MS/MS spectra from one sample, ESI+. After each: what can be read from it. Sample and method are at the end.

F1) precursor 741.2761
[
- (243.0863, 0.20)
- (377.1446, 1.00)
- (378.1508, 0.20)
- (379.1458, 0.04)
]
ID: Formula candidates: C38H45O15+, score 0.18. Retention time: 167 s.

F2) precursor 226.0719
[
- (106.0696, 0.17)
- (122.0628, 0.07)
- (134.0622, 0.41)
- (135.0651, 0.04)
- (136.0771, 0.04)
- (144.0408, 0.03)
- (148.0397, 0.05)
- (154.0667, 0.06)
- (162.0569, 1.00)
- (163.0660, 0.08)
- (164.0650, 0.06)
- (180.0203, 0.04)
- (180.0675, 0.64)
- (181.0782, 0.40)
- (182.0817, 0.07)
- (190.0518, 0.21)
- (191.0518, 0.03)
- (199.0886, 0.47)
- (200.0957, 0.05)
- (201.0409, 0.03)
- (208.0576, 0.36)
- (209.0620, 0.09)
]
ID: Composition C10H12NO5+; not identified further. A better scan would help confirm this. Much of the strong signal is not assigned to this ion. Retention time: 163 s.

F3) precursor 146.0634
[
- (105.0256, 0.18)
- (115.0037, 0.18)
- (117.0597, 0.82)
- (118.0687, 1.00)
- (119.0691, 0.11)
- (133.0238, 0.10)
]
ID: Neutral losses: CO to 118.0687. Retention time: 188 s.

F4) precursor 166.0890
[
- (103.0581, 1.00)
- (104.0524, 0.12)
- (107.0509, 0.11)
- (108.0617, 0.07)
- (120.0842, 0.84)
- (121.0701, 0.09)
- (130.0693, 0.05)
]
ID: Formula candidates: C6H16NO2S+, score 0.85. Top candidate: [M+H]+ of C6H15NO2S. Assuming C6H16NO2S+: assigned ions: 130.0693 C6H12NS+, 120.0842 C5H14NS+, 104.0524 C4H10NS+, 103.0581 C5H11S+. Neutral losses: CH2O2 to 120.0842. Retention time: 60 s.

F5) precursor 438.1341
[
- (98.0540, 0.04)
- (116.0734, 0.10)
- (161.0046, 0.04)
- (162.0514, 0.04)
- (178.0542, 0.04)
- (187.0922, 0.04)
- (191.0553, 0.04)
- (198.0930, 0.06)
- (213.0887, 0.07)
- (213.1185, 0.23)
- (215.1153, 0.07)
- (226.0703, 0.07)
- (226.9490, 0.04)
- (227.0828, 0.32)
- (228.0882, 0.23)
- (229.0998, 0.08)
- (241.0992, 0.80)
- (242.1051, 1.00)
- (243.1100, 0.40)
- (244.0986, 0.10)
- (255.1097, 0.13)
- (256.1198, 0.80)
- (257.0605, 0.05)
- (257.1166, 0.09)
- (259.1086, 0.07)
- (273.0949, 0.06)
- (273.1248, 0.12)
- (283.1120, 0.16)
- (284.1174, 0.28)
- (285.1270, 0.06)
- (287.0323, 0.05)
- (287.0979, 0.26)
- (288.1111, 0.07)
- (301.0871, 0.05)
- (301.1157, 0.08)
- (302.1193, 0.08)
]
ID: Formula candidates: C19H24N3O7S+, score 0.09. Retention time: 172 s.

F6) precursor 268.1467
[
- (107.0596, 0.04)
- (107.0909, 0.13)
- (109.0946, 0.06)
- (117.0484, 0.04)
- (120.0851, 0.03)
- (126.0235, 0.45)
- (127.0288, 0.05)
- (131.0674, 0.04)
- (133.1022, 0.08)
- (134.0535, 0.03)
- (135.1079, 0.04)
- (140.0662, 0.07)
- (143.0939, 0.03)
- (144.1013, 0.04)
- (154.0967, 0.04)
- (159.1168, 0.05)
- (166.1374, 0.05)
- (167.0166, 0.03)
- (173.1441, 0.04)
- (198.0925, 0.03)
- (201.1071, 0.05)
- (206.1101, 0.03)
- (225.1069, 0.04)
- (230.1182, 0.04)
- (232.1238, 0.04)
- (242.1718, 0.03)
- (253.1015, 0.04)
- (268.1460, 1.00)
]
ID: Low-mass fragments fit 159.1168 C12H15+, 133.1022 C10H13+. Retention time: 224 s.

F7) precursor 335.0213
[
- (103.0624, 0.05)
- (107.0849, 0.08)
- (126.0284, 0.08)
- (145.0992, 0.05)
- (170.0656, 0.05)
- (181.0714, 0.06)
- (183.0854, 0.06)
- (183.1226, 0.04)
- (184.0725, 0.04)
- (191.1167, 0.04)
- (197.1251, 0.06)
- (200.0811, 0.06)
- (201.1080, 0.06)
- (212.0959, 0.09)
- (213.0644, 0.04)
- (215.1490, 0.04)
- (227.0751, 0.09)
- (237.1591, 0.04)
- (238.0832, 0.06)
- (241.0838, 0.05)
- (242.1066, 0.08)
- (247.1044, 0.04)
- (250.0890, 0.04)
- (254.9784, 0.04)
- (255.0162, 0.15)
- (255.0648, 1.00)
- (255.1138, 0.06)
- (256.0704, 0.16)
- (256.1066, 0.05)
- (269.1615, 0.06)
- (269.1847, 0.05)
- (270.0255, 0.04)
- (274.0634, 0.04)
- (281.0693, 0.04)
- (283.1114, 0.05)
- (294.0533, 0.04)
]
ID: Ion formula probably C15H11O7S+. Estimated probability 0.56. Retention time: 205 s.
Candidates for C15H10O7S [M+H]+, with the chance of each: Daidzein 4'-sulfate, O=c1c(-c2ccc(OS(=O)(=O)O)cc2)coc2cc(O)ccc12 (0.05); [3-(4-hydroxyphenyl)-4-oxochromen-7-yl] hydrogen sulfate, O=c1c(-c2ccc(O)cc2)coc2cc(OS(=O)(=O)O)ccc12 (0.04); (5-hydroxy-4-oxo-2-phenylchromen-7-yl) hydrogen sulfate, O=c1cc(-c2ccccc2)oc2cc(OS(=O)(=O)O)cc(O)c12 (0.04); O=c1c(-c2ccc(O)c(S(=O)(=O)O)c2)coc2cc(O)ccc12 (0.03); something else (0.84)
Peak assignments: m/z 255.0648 C15H11O4+ (SO3 lost)

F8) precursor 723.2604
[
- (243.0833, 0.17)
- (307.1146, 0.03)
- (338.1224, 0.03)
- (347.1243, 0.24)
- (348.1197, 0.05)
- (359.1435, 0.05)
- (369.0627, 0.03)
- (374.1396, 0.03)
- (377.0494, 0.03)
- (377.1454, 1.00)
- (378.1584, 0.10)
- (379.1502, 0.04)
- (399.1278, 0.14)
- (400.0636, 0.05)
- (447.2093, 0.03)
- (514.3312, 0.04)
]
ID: Formula candidates: C36H44NaO14+, score 0.11. Retention time: 166 s.

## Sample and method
Source given for the study: animalia
Acquired on: maXis
Preparation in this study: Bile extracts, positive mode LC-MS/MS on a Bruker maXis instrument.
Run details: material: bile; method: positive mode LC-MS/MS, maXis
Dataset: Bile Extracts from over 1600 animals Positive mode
Tags: Bile Acids, Animals, Bile Salts
